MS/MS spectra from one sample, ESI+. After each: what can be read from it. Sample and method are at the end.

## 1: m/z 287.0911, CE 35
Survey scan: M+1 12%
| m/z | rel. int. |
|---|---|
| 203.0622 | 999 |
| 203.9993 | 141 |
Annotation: Ion formula probably C16H15O5+. A better scan would help confirm this. Much of the strong signal is not assigned to this ion. Elutes at 4579 s.

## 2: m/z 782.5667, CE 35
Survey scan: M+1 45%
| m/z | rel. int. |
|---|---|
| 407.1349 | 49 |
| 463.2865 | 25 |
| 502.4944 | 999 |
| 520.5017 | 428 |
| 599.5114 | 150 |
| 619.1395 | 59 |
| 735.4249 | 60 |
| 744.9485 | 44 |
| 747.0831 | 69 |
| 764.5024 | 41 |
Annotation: Ion formula probably C42H82NNaO8P+. Confidence 0.65. Elutes at 4596 s.
Annotated peaks: 502.4944 = C32H65NNaO+

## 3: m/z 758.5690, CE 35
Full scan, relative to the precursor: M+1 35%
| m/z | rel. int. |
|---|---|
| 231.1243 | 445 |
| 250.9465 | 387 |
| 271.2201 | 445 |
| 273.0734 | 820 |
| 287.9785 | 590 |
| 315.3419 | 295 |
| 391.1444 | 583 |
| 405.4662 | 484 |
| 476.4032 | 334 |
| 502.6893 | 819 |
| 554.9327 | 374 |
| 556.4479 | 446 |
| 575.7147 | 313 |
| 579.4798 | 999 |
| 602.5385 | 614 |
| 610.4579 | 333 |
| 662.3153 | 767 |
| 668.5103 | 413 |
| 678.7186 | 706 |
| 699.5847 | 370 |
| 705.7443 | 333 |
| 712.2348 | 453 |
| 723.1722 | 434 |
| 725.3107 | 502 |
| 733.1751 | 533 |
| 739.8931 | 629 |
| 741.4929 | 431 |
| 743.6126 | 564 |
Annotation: Probably PC 34:2, C42H80NO8P, as [M+H]+. Much of the strong signal is not assigned to this ion. Elutes at 4628 s.

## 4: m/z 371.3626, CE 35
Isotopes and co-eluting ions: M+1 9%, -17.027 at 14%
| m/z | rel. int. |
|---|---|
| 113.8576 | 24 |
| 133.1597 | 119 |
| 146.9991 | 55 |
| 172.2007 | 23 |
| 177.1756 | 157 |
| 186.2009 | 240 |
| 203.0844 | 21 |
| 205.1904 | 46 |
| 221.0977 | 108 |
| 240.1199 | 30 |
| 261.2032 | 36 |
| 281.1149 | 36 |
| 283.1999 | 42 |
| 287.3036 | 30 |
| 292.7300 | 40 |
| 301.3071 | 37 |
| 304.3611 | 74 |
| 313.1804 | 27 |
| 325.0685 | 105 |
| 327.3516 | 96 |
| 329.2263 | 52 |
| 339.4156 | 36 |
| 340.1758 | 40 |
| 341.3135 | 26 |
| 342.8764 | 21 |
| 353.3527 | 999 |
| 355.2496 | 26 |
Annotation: Ion formula probably C22H47N2O2+. Confidence 0.59. Elutes at 4634 s.
Annotated peaks: 353.3527 = C22H45N2O+ (loss of H2O); 205.1904 = C10H25N2O2+

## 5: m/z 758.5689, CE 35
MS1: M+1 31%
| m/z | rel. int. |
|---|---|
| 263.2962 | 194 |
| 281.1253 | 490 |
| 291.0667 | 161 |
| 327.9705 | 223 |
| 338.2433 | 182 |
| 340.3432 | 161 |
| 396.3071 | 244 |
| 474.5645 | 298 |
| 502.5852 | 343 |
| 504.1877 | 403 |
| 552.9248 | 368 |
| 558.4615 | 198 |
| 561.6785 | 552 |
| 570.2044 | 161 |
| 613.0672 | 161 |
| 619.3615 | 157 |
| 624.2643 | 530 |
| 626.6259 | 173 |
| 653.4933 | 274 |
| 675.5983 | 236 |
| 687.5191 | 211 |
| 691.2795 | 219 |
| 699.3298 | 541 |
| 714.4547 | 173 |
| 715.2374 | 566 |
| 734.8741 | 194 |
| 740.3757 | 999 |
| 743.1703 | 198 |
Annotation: Ion formula probably C42H81NO8P+. Much of the strong signal is not assigned to this ion. Elutes at 4630 s.

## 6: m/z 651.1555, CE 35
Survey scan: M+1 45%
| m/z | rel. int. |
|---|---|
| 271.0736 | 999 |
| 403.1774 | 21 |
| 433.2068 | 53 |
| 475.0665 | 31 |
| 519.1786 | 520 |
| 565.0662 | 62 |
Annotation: Tentative formulas, best first: C35H28FN4O4S2+ (score 0.09, explains 97%). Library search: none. Elutes at 4639 s.

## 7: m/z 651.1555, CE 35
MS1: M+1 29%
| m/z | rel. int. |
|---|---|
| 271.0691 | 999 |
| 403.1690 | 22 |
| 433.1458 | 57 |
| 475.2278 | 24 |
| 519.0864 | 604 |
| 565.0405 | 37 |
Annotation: Tentative formulas, best first: C21H37N2O17P2+ (score 0.14, explains 88%). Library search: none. Elutes at 4616 s.

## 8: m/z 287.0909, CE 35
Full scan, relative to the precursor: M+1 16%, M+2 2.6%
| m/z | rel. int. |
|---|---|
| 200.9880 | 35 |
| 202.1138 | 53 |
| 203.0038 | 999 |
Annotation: Ion formula probably C16H15O5+. A better scan would help confirm this. Much of the strong signal is not assigned to this ion. Elutes at 4597 s.

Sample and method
Listed for the study as a whole: Petroselinum crispum, blank sample
Instrument: LTQ-FT (Thermo Fisher Scientific)
Run details: tissue: shoot; organism: Petroselinum crispum; treatment: greenhouse grown, 34S labeled; cultivar: Paramount
Data set: LC-MS analysis of parsley
Accession: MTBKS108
